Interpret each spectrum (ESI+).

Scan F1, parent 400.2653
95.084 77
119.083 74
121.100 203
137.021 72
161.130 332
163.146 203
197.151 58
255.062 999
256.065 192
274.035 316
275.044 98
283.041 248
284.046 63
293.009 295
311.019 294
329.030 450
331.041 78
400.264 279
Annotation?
The ion is C21H38NO6+. This scan alone may not settle the call. Some main peaks are unassigned, so the spectrum may be mixed. Eluted at 4.4 min.

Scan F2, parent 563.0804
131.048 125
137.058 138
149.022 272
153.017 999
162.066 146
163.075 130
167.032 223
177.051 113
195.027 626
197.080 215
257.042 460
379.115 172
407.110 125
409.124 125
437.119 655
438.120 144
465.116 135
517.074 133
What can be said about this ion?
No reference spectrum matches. Formula candidates: C25H23O13S+ (score 0.23, explains 96%). Neutral losses: CH2O2 to 517.074. Eluted at 4.5 min.

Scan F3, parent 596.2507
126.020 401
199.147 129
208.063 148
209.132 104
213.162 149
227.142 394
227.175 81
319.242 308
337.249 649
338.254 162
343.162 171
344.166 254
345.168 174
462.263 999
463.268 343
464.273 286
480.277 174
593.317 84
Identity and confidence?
[M+H]+ of C26H45NO10S2; a weak lead is 3-Sulfocholyltaurine, CC(CCC(=O)NCCS(=O)(=O)O)C1CCC2C3C(O)CC4CC(OS(=O)(=O)O)CCC4(C)C3CC(O)C12C or something close to it. Eluted at 4.6 min.
Peak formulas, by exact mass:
m/z 126.020 C2H8NO3S+
m/z 199.147 C15H19+
m/z 208.063 C7H14NO4S+
m/z 209.132 C16H17+
m/z 213.162 C16H21+
m/z 227.142 C16H19O+
m/z 337.249 C24H33O+
Ranked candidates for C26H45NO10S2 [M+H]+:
3-Sulfocholyltaurine, CC(CCC(=O)NCCS(=O)(=O)O)C1CCC2C3C(O)CC4CC(OS(=O)(=O)O)CCC4(C)C3CC(O)C12C: 0.40
CC(CCC(=O)NCCS(=O)(=O)O)C1CCC2C3C(OS(=O)(=O)O)CC4CC(O)CCC4(C)C3CC(O)C12C: 0.13
CC(CCC(=O)NCCS(=O)(=O)O)C1CCC2C3C(OS(=O)(=O)O)C(O)C4CC(O)CCC4(C)C3CCC12C: 0.06
not listed: 0.41

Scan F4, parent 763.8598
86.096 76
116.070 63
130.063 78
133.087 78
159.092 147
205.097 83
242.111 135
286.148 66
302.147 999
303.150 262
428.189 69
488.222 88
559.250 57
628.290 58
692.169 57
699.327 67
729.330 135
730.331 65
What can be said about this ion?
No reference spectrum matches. No confident formula. By mass alone: 116.070 C5H10NO2+, 86.096 C5H12N+. Eluted at 4.6 min.

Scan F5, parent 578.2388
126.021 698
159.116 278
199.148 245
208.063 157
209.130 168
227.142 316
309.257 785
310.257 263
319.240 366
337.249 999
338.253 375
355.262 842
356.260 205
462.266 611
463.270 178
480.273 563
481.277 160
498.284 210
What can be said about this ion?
Likely formula C26H43NO9S2 ([M+H]+, ion C26H44NO9S2+). Class: Steroids and steroid derivatives. Eluted at 4.6 min.
Peak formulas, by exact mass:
m/z 126.021 C2H8NO3S+
m/z 159.116 C12H15+
m/z 199.148 C15H19+
m/z 208.063 C7H14NO4S+
m/z 209.130 C16H17+
m/z 227.142 C16H19O+
m/z 310.257 C19H36NS+
m/z 319.240 C24H31+
m/z 337.249 C24H33O+
m/z 480.273 C26H42NO5S+ (H2O4S lost)
m/z 498.284 C26H44NO6S+ (SO3 lost)
Ranked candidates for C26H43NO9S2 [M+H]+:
CC(CCC(=O)NCCS(=O)(=O)O)C1CCC2C3CCC4CC(OS(=O)(=O)O)CCC4(C)C3CC(=O)C12C (in silico): 0.15
not listed: 0.85

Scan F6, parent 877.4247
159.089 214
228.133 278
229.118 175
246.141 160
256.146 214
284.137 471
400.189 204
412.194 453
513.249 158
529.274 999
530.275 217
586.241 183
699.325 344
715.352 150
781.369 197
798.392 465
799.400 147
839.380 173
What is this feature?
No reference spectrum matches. No confident formula. Eluted at 4.6 min.

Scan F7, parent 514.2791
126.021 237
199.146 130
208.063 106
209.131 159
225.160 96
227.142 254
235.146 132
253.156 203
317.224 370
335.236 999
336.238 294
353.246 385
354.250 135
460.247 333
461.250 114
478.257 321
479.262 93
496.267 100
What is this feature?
[M+H]+ of C26H43NO7S, probably 7-oxo-taurodeoxycholate, CC(CCC(=O)NCCS(=O)(=O)O)C1CCC2C3C(=O)CC4CC(O)CCC4(C)C3CC(O)C12C. Class: Steroids and steroid derivatives. Eluted at 4.7 min.
Peak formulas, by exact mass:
m/z 126.021 C2H8NO3S+
m/z 199.146 C15H19+
m/z 208.063 C7H14NO4S+ from *C(C)CCC(=O)NCCS(=O)(=O)O
m/z 209.131 C16H17+
m/z 227.142 C16H19O+
m/z 235.146 C18H19+
m/z 253.156 C18H21O+
m/z 317.224 C24H29+
m/z 353.246 C24H33O2+
m/z 460.247 C26H38NO4S+ (3 H2O lost)
m/z 478.257 C26H40NO5S+ (2 H2O lost)
m/z 496.267 C26H42NO6S+ (H2O lost)
Ranked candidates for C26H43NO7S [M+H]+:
7-oxo-taurodeoxycholate, CC(CCC(=O)NCCS(=O)(=O)O)C1CCC2C3C(=O)CC4CC(O)CCC4(C)C3CC(O)C12C: 0.70
not listed: 0.30

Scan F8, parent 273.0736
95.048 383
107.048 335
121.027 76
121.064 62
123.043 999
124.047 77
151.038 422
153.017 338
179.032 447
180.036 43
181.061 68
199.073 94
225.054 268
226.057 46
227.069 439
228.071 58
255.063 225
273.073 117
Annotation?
[M+H]+ of C15H12O5; best candidate, uncertain: BIDD:ER0071, O=C1c2c(O)cc(O)cc2OCC1c1ccc(O)cc1. Eluted at 4.7 min.
Peak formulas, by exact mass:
m/z 95.048 C6H7O+
m/z 107.048 C7H7O+
m/z 121.027 C7H5O2+
m/z 121.064 C8H9O+
m/z 123.043 C7H7O2+
m/z 151.038 C8H7O3+
m/z 153.017 C7H5O4+
m/z 179.032 C9H7O4+ (C6H6O lost)
m/z 199.073 C13H11O2+ (C2H2O3 lost)
m/z 225.054 C14H9O3+ (CH4O2 lost)
m/z 227.069 C14H11O3+ (CH2O2 lost)
m/z 255.063 C15H11O4+ (H2O lost)
m/z 273.073 C15H13O5+ precursor
Ranked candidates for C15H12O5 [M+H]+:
BIDD:ER0071, O=C1c2c(O)cc(O)cc2OCC1c1ccc(O)cc1: 0.51
6-Hydroxydihydrodaidzein, O=C1c2cc(O)c(O)cc2OCC1c1ccc(O)cc1: 0.18
8-Hydroxydihydrodaidzein, O=C1c2ccc(O)c(O)c2OCC1c1ccc(O)cc1: 0.05
7,8-dihydroxy-3-(4-hydroxyphenyl)-3,4-dihydrochromen-2-one, O=C1Oc2c(ccc(O)c2O)CC1c1ccc(O)cc1: 0.04
not listed: 0.22

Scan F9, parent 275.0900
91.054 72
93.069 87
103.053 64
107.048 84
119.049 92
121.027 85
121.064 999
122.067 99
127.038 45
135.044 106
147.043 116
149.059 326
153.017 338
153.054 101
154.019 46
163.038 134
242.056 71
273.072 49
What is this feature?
[M+H]+ of C15H14O5; best candidate, uncertain: 6'-Hydroxy-O-desmethylangolensin, CC(C(=O)c1c(O)cc(O)cc1O)c1ccc(O)cc1. Class: Stilbenes. Eluted at 4.8 min.
Peak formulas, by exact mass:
m/z 91.054 C7H7+
m/z 93.069 C7H9+
m/z 103.053 C8H7+
m/z 107.048 C7H7O+
m/z 119.049 C8H7O+
m/z 121.027 C7H5O2+
m/z 121.064 C8H9O+
m/z 127.038 C6H7O3+
m/z 135.044 C8H7O2+
m/z 147.043 C9H7O2+
m/z 149.059 C9H9O2+
m/z 153.017 C7H5O4+
m/z 153.054 C8H9O3+
m/z 163.038 C9H7O3+
Ranked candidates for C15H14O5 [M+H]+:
6'-Hydroxy-O-desmethylangolensin, CC(C(=O)c1c(O)cc(O)cc1O)c1ccc(O)cc1: 0.65
5'-Hydroxy-O-desmethylangolensin, CC(C(=O)c1cc(O)c(O)cc1O)c1ccc(O)cc1: 0.06
not listed: 0.29

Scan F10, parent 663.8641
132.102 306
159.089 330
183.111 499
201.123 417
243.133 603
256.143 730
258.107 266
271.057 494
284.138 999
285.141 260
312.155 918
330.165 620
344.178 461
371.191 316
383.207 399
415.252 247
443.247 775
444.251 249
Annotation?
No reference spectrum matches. No confident formula. Eluted at 4.9 min.

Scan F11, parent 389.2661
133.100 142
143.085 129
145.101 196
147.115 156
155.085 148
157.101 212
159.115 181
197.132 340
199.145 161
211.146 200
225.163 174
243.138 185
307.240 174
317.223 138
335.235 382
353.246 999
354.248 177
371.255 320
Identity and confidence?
[M+H-H2O]+ of C24H38O5; best candidate, uncertain: 7-Ketodeoxycholic acid, CC(CCC(=O)O)C1CCC2C3C(=O)CC4CC(O)CCC4(C)C3CC(O)C12C. Class: Steroids and steroid derivatives. Eluted at 4.9 min.
Peak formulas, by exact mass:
m/z 133.100 C10H13+
m/z 143.085 C11H11+
m/z 145.101 C11H13+
m/z 147.115 C11H15+
m/z 155.085 C12H11+
m/z 157.101 C12H13+
m/z 159.115 C12H15+
m/z 197.132 C15H17+
m/z 211.146 C16H19+
m/z 225.163 C17H21+
m/z 243.138 C16H19O2+
m/z 307.240 C23H31+ (CH6O4 lost)
m/z 317.223 C24H29+ (H8O4 lost)
m/z 335.235 C24H31O+ (3 H2O lost)
m/z 353.246 C24H33O2+ (2 H2O lost)
m/z 371.255 C24H35O3+ (H2O lost)
Ranked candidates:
7-Ketodeoxycholic acid, CC(CCC(=O)O)C1CCC2C3C(=O)CC4CC(O)CCC4(C)C3CC(O)C12C as [M+H-H2O]+: 0.68
CC(CCC(=O)O)C1CCC2C3=CCC4CC(O)CCC4(C)C3=CC(O)C21C as [M+H]+: 0.04
not listed: 0.28

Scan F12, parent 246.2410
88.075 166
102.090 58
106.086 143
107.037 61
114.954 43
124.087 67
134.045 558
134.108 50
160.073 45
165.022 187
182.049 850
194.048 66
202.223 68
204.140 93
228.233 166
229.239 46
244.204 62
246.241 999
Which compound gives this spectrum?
Best ion formula, uncertain: C14H32NO2+. Some main peaks are unassigned, so the spectrum may be mixed. Eluted at 5.0 min.

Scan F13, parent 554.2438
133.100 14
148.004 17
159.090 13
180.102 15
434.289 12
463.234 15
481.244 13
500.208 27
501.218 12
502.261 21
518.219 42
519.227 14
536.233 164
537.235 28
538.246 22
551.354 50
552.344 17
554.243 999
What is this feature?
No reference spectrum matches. No confident formula. Neutral losses: H2O to 536.233, 2 H2O to 518.219, 3 H2O to 500.208. Eluted at 5.0 min.

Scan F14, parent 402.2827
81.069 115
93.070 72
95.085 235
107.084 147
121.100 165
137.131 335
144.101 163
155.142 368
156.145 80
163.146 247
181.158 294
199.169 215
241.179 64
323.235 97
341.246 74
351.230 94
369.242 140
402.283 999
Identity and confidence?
Likely formula C21H39NO6 ([M+H]+, ion C21H40NO6+). Eluted at 5.0 min.
Peak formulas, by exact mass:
m/z 81.069 C6H9+
m/z 93.070 C7H9+
m/z 95.085 C7H11+
m/z 107.084 C8H11+
m/z 121.100 C9H13+
m/z 137.131 C10H17+
m/z 144.101 C7H14NO2+
m/z 155.142 C10H19O+
m/z 163.146 C12H19+
m/z 181.158 C12H21O+
m/z 199.169 C12H23O2+
m/z 241.179 C14H25O3+
m/z 402.283 C21H40NO6+ precursor

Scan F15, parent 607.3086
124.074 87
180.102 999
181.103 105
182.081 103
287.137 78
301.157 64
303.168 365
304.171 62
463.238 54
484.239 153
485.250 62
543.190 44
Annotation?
Likely formula C33H42N4O7 ([M+H]+, ion C33H43N4O7+). Class: Tetrapyrroles and derivatives. Eluted at 5.0 min.
Peak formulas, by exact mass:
m/z 180.102 C10H14NO2+
m/z 182.081 C9H12NO3+
m/z 484.239 C26H34N3O6+

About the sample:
Organism listed for the study: Acinonyx jubatus
Instrument: maXis
Sample: method: C18 positive ESI maXis
Dataset: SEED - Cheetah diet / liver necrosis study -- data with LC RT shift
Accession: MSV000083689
